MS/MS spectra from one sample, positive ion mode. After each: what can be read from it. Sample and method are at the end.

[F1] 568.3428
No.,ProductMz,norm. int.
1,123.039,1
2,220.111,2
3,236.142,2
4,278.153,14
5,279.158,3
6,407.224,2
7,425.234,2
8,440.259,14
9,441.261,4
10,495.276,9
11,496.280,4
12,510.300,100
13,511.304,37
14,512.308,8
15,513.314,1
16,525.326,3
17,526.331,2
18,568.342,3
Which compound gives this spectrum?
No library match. Candidate ion formulas, none certain: C37H46NO4+ (score 0.40, explains 92%). It comes off at 281 s.

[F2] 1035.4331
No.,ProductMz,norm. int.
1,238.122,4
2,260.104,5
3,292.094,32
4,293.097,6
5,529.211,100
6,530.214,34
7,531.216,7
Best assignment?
Ion formula C64H60N4NaO8+; adduct and structure open. Some main peaks are unassigned, so the spectrum may be mixed. It comes off at 297 s.

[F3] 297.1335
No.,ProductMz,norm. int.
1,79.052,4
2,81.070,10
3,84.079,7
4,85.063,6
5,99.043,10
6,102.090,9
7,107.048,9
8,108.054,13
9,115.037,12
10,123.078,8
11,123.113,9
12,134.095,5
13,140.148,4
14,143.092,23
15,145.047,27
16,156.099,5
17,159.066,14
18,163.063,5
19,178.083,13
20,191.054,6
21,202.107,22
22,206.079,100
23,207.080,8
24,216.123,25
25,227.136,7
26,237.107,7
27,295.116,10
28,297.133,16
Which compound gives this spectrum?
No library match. No formula scored well. Fragments with one fitting formula: 84.079 C5H10N+, 81.070 C6H9+. It comes off at 153 s.

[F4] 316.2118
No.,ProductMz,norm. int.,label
1,84.079,7,C5H10N+
2,85.062,8,
3,86.070,3,
4,99.043,11,C5H7O2+
5,102.090,10,C5H12NO+
6,105.031,7,
7,109.101,3,
8,115.040,15,
9,123.111,5,
10,126.059,3,
11,128.102,3,
12,144.063,5,
13,149.060,13,C9H9O2+
14,159.064,47,C7H11O4+
15,172.988,4,
16,176.092,21,
17,190.997,4,
18,216.122,100,C10H18NO4+
19,217.125,10,
20,316.211,27,precursor
Best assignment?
Tentatively COC(=O)CCC(=O)OCCN1C(C)(C)CC(O)CC1(C)C (C16H29NO5, [M+H]+). It comes off at 89 s.
Structure candidates for C16H29NO5 [M+H]+, most likely first: COC(=O)CCC(=O)OCCN1C(C)(C)CC(O)CC1(C)C 0.53 | C=C(CC(=O)OC)OOCCN1C(C)(C)CC(O)CC1(C)C 0.06 | COC(=O)CCC(=O)OCCN1C(C)(C)CCC(O)C1(C)C 0.03 | other 0.38

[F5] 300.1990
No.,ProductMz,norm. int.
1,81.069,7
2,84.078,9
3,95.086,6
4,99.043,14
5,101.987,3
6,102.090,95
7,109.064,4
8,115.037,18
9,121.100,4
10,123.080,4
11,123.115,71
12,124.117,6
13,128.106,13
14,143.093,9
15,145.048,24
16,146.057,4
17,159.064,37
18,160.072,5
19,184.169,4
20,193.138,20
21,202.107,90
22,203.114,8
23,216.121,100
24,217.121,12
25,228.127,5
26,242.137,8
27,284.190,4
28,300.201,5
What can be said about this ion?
Probably not a sample metabolite as such: magnesium adduct ion, MgC12H31NO4Na+. It comes off at 157 s.

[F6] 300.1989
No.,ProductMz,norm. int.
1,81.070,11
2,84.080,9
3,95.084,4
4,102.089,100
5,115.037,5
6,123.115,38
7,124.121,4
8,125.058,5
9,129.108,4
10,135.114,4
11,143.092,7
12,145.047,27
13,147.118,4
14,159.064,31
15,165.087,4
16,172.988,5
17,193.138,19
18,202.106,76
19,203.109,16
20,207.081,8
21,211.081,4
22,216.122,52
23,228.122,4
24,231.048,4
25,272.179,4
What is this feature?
Probably not a sample metabolite as such: magnesium adduct ion, MgC12H31NO4Na+. It comes off at 159 s.

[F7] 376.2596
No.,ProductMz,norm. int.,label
1,125.069,5,C6H9N2O+
2,126.054,2,C6H8NO2+
3,191.116,2,C11H15N2O+
4,208.144,6,C11H18N3O+
5,209.128,21,C11H17N2O2+
6,210.123,2,
7,218.127,10,C12H16N3O+
8,219.113,2,
9,220.116,1,
10,274.190,3,C16H24N3O+
11,275.175,11,C16H23N2O2+ (*c1cc(NC(=O)C(C)(C)C)cc(NC(=O)C(C)(C)C)c1)
12,276.179,2,
13,292.201,33,
14,293.188,16,
15,294.187,3,
16,302.186,34,
17,303.189,7,
18,304.191,1,
19,343.227,1,
20,358.249,2,C21H32N3O2+ loss of H2O
21,359.253,1,
22,376.260,100,precursor
What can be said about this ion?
[M+H]+ of C21H33N3O3, probably CC(C)(C)C(=O)Nc1cc(NC(=O)C(C)(C)C)cc(NC(=O)C(C)(C)C)c1. Class: Benzene and substituted derivatives. It comes off at 266 s.
Structure candidates for C21H33N3O3 [M+H]+, most likely first: CC(C)(C)C(=O)Nc1cc(NC(=O)C(C)(C)C)cc(NC(=O)C(C)(C)C)c1 0.71 | other 0.29

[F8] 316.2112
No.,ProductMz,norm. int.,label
1,84.078,7,
2,85.064,5,C5H9O+
3,97.068,4,
4,99.044,13,C5H7O2+
5,102.091,4,
6,105.032,12,C7H5O+
7,115.038,12,C5H7O3+
8,126.053,5,C6H8NO2+
9,144.063,5,C6H10NO3+
10,149.059,27,C9H9O2+
11,159.064,52,C7H11O4+
12,160.067,8,
13,176.092,13,
14,216.121,100,C10H18NO4+
15,217.126,11,
16,316.211,22,precursor
Best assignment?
Tentatively COC(=O)CCC(=O)OCCN1C(C)(C)CC(O)CC1(C)C (C16H29NO5, [M+H]+). It comes off at 93 s.
Structure candidates for C16H29NO5 [M+H]+, most likely first: COC(=O)CCC(=O)OCCN1C(C)(C)CC(O)CC1(C)C 0.52 | C=C(CC(=O)OC)OOCCN1C(C)(C)CC(O)CC1(C)C 0.06 | COC(=O)CCC(=O)OCCN1C(C)(C)CCC(O)C1(C)C 0.03 | other 0.39

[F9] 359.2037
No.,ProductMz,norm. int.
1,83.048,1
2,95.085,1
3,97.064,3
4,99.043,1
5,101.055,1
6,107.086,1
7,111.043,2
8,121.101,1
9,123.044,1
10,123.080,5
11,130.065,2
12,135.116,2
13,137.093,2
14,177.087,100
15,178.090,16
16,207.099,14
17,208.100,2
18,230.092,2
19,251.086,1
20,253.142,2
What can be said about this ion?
Tentative composition C22H31O2S+. A better scan would help confirm this. Some main peaks are unassigned, so the spectrum may be mixed. It comes off at 221 s.

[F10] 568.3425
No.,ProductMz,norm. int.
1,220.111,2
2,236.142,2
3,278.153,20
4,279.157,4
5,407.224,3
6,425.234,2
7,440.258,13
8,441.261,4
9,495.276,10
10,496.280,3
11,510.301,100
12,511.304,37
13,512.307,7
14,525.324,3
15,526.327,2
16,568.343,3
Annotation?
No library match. Candidate ion formulas, none certain: C37H46NO4+ (score 0.18, explains 94%). It comes off at 279 s.

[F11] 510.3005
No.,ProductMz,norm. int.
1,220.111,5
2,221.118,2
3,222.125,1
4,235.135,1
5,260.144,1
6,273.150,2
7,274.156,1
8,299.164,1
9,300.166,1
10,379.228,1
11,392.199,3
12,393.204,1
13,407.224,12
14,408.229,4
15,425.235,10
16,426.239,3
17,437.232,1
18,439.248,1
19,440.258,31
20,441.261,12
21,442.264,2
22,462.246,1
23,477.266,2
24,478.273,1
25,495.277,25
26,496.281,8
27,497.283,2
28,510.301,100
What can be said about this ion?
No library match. Candidate ion formulas, none certain: C34H40NO3+ (score 0.10, explains 97%). It comes off at 280 s.

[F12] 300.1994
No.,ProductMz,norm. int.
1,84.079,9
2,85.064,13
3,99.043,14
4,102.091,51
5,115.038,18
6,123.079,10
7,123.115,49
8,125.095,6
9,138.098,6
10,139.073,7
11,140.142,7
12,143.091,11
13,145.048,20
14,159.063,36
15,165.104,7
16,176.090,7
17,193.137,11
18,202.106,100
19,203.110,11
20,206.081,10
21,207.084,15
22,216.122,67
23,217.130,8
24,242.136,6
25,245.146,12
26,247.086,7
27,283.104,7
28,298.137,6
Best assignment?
Probably not a sample metabolite as such: magnesium adduct ion, MgC12H31NO4Na+. It comes off at 155 s.

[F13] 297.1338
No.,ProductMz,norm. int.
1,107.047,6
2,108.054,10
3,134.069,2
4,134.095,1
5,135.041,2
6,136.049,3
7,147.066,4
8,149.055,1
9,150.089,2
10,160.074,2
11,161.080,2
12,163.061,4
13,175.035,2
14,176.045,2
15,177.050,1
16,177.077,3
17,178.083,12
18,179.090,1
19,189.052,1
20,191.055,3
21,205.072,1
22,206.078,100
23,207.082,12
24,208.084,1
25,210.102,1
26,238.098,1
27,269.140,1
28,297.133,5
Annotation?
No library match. Candidate ion formulas, none certain: C16H17N4O2+ (score 0.22, explains 87%). It comes off at 150 s.

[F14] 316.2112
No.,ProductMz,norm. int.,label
1,81.069,18,C6H9+
2,84.083,6,
3,102.090,100,C5H12NO+
4,103.088,6,
5,105.032,5,C7H5O+
6,115.039,10,C5H7O3+
7,123.075,5,
8,123.115,39,C9H15+
9,128.107,9,
10,133.100,5,C10H13+
11,149.056,17,
12,172.990,6,
13,178.040,6,
14,316.212,23,precursor
Annotation?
Ion C16H30NO5+, likely [M+H]+ of C16H29NO5; structure open. Class: Fatty Acyls. It comes off at 125 s.
Structure candidates for C16H29NO5 [M+H]+, most likely first: COC(=O)CCC(=O)OCCN1C(C)(C)CC(O)CC1(C)C 0.21 | COC(=O)CCC(=O)OC1CC(C)(C)N(CCO)C(C)(C)C1 (in silico) 0.06 | other 0.73

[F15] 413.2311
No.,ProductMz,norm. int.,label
1,95.084,1,
2,109.099,2,
3,119.085,2,
4,121.101,2,
5,133.062,1,
6,133.100,3,
7,135.041,3,
8,135.080,1,
9,135.114,1,
10,137.060,1,
11,157.100,1,
12,163.038,100,C9H7O3+
13,163.070,1,
14,164.040,10,
15,165.051,3,
16,189.161,3,
17,191.070,1,
18,191.178,5,C14H23+
19,209.079,1,
20,217.083,1,
21,253.196,3,
22,271.206,3,
23,353.210,13,C23H29O3+ loss of C2H4O2
24,354.212,2,
25,413.233,18,precursor
What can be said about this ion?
[M+H-H2O]+ of C25H34O6; a weak lead is Stachybotrysin B, CC(=O)OC1CCC2(C)C(CCC(C)C23Cc2c(O)cc(CO)c(C=O)c2O3)C1(C)C or something close to it. It comes off at 287 s.
Structure candidates for C25H34O6 [M+H-H2O]+, most likely first: Stachybotrysin B, CC(=O)OC1CCC2(C)C(CCC(C)C23Cc2c(O)cc(CO)c(C=O)c2O3)C1(C)C 0.06 | Myrothecisin C, CC(=O)OC1CC=C2C(CCC(C)C2(C)Cc2c(O)cc(CO)c(C=O)c2O)C1(C)C 0.05 | other 0.89

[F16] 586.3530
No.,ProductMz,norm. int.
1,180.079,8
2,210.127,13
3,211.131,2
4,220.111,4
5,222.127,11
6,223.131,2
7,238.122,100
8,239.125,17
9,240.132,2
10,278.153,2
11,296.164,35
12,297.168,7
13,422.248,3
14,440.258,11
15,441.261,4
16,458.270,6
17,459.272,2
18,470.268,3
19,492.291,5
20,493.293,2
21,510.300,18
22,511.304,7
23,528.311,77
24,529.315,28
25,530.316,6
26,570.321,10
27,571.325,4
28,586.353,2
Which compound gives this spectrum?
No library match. Candidate ion formulas, none certain: C37H48NO5+ (score 0.76, explains 90%). Under C37H48NO5+: fragments: 570.321 C36H44NO5+, 528.311 C34H42NO4+, 510.300 C34H40NO3+, 440.258 C30H34NO2+, 296.164 C19H22NO2+, 238.122 C16H16NO+, 222.127 C16H16N+, 220.111 C16H14N+, 210.127 C15H16N+, 180.079 C13H10N+. It comes off at 280 s.

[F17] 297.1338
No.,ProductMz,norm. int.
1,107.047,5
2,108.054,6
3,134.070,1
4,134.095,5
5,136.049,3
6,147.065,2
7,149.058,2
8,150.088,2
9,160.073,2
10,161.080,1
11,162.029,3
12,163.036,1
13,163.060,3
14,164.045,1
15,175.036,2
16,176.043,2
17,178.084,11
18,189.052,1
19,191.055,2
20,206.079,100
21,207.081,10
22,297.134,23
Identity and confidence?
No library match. Candidate ion formulas, none certain: C16H17N4O2+ (score 0.26, explains 93%). It comes off at 131 s.

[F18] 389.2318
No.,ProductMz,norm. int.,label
1,95.084,1,
2,105.068,1,
3,107.046,1,
4,121.099,1,
5,125.059,2,
6,132.042,1,
7,133.098,2,
8,135.042,6,C8H7O2+
9,135.116,1,
10,145.028,2,
11,150.055,2,
12,153.052,2,
13,163.038,100,C9H7O3+
14,164.041,11,
15,165.055,3,
16,181.049,43,C9H9O4+
17,182.052,5,
18,189.163,5,C14H21+
19,190.165,2,
20,191.068,4,C11H11O3+
21,191.178,9,C14H23+
22,192.182,1,
23,217.088,1,
24,231.098,1,
25,353.211,12,
26,354.217,3,
27,371.222,23,C23H31O4+ loss of H2O
28,372.225,6,
Which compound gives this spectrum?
[M+H]+ of C23H32O5; a weak lead is Mer-NF5003E, CC1CCC2C(C)(C)C(O)CCC2(C)C12Cc1c(O)cc(CO)c(C=O)c1O2 or something close to it. It comes off at 264 s.
Structure candidates for C23H32O5 [M+H]+, most likely first: Mer-NF5003E, CC1CCC2C(C)(C)C(O)CCC2(C)C12Cc1c(O)cc(CO)c(C=O)c1O2 0.36 | Myrothecisin D, CC1CCC2C(=CCC(O)C2(C)C)C1(C)Cc1c(O)cc(CO)c(C=O)c1O 0.19 | CC1CCC2C(C)(C)C(O)CCC2(C)C12Cc1c(cc(CO)c(C=O)c1O)O2 0.13 | other 0.32

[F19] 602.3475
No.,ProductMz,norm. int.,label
1,198.127,10,C14H16N+
2,215.141,7,C15H19O+
3,222.124,3,
4,226.121,8,C15H16NO+
5,238.121,5,C16H16NO+
6,241.144,6,
7,242.153,3,
8,262.120,3,
9,294.148,12,C19H20NO2+
10,295.148,3,
11,296.159,5,
12,348.191,3,
13,362.211,4,
14,478.275,4,
15,496.283,12,C33H38NO3+
16,497.290,3,
17,514.293,4,C33H40NO4+ loss of C4H8O2
18,526.296,3,
19,542.287,10,C34H40NO5+ loss of C3H8O
20,543.301,3,
21,544.302,6,C34H42NO5+ loss of C3H6O
22,548.318,9,
23,549.320,3,
24,566.326,23,C37H44NO4+ loss of 2 H2O
25,567.333,9,
26,584.336,100,C37H46NO5+ loss of H2O
27,585.341,39,
28,586.342,7,
What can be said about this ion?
Tentative composition C37H48NO6+. It comes off at 262 s.
Structure candidates for C37H47NO6 [M+H]+, most likely first: Janthitrem A, C=C(C)C1OC2CCC3(C)C4(C)c5[nH]c6cc7c(cc6c5CC4CCC3(O)C23OC3C1O)C(O)C1C7=CC(C)(C)OC1(C)C 0.14 | other 0.86

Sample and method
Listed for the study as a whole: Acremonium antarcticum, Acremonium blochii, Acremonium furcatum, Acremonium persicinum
MS platform: impact HD
Preparation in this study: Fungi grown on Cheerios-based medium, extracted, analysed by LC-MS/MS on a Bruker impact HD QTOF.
This injection: medium: Cheerios-based medium; method: LC-MS/MS, Bruker impact HD
Data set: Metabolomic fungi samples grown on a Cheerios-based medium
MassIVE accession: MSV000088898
